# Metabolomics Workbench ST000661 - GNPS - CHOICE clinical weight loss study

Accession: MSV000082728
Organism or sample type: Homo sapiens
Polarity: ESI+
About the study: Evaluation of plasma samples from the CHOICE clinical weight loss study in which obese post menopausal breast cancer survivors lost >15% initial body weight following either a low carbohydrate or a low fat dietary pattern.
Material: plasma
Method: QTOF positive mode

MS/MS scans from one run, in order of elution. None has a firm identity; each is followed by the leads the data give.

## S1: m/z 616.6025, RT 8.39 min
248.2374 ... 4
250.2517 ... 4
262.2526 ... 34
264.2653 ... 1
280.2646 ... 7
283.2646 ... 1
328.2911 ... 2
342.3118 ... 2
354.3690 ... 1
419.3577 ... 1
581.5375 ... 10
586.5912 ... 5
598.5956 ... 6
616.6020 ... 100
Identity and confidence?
Probably Cer 41:2;O2, C41H79NO3, as [M+H-H2O]+. Estimated probability 0.81.
Annotated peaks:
- 616.6020 = C41H78NO2+ (precursor)
- 598.5956 = C41H76NO+
- 586.5912 = C40H76NO+
- 280.2646 = C18H34NO+
- 262.2526 = C18H32N+
- 250.2517 = C17H32N+
- 248.2374 = C17H30N+

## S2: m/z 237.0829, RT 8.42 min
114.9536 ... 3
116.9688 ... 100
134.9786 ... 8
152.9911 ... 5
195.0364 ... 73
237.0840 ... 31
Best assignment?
Reads as calcium adduct ion (CaC8H21O3S+). Estimated probability 0.93.

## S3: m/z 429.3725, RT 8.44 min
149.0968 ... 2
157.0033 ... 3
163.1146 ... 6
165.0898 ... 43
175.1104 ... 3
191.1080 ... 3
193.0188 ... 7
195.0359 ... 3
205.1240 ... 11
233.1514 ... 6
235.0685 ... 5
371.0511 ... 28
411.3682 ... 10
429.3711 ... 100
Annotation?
Ion formula C29H49O2+; adduct and structure open. This scan alone may not settle the call.

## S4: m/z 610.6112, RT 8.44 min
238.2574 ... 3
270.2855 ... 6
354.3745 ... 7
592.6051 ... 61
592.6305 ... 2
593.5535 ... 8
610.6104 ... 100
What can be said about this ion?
Tentatively the lipid Cer 39:0;O2 (C39H79NO3, [M+H]+). This scan alone may not settle the call. Estimated probability 0.54.
Annotated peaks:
- 610.6104 = C39H80NO3+ (precursor)
- 592.6051 = C39H78NO2+
- 354.3745 = C23H48NO+

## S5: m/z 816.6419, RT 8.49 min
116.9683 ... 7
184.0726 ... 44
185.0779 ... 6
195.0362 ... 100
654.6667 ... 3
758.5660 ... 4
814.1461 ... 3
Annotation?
C46H91NO8P+; most likely C46H90NO8P as [M+H]+. No structure assigned. This scan alone may not settle the call. Estimated probability 0.79.
Annotated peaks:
- 184.0726 = C5H15NO4P+

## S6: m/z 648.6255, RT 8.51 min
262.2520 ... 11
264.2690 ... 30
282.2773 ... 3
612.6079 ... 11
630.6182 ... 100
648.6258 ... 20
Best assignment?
Tentatively the lipid Cer 42:2;O2 (C42H81NO3, [M+H]+). Estimated probability 0.55.
Annotated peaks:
- 648.6258 = C42H82NO3+ (precursor)
- 630.6182 = C42H80NO2+
- 612.6079 = C42H78NO+
- 264.2690 = C18H34N+
- 262.2520 = C18H32N+

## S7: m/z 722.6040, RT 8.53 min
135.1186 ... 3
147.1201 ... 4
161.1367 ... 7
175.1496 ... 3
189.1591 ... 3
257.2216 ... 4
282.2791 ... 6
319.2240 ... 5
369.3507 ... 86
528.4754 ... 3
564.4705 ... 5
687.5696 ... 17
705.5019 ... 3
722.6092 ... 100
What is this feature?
Ion formula probably C47H80NO4+. This scan alone may not settle the call. Estimated probability 0.74.
Annotated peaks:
- 722.6092 = C47H80NO4+ (precursor)
- 687.5696 = C47H75O3+
- 369.3507 = C27H45+
- 282.2791 = C18H36NO+

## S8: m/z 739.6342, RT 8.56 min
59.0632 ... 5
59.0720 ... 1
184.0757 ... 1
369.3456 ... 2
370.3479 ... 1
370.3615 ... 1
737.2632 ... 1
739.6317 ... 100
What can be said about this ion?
Ion formula probably C47H83N2O4+. Another ion of the same compound would help confirm this.

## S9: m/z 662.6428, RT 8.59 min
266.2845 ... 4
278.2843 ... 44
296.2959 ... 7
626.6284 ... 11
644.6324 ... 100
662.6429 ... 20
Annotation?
Tentatively the lipid Cer 43:2;O2 (C43H83NO3, [M+H]+). Estimated probability 0.59.
Annotated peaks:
- 662.6429 = C43H84NO3+ (precursor)
- 644.6324 = C43H82NO2+
- 296.2959 = C19H38NO+
- 278.2843 = C19H36N+

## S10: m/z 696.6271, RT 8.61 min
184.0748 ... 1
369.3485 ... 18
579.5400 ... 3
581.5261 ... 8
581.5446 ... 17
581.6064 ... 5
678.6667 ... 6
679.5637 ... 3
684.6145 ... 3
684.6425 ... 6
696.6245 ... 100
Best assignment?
Reads as inorganic or metal-containing ion. Estimated probability 0.65.

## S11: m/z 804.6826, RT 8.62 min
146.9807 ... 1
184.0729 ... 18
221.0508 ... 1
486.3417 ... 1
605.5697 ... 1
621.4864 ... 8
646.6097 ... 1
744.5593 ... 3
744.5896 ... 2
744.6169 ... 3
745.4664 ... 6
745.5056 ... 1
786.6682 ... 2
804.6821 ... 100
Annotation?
Tentatively the lipid LPC 38:0 (C46H94NO7P, [M+H]+). This scan alone may not settle the call. Estimated probability 0.52.
Annotated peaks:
- 804.6821 = C46H95NO7P+ (precursor)
- 621.4864 = C34H70O7P+
- 184.0729 = C5H15NO4P+

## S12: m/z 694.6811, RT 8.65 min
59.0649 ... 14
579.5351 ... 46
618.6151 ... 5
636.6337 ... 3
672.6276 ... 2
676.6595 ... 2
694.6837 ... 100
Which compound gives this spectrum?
Reads as inorganic or metal-containing ion. Estimated probability 0.80.

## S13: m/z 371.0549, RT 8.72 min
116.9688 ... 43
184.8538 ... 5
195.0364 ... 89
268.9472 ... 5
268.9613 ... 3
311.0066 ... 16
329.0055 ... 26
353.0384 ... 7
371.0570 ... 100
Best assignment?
Reads as metal adduct ion. Estimated probability 0.78.

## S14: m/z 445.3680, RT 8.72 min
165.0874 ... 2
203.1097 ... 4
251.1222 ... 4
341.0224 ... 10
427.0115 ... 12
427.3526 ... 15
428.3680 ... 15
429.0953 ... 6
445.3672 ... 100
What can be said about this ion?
Ion formula probably C29H49O3+. This scan alone may not settle the call.

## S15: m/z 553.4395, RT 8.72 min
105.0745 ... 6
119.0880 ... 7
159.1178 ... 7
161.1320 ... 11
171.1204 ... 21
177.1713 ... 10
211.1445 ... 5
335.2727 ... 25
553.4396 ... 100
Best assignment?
C40H57O+; most likely C40H56O as [M+H]+. No structure assigned.
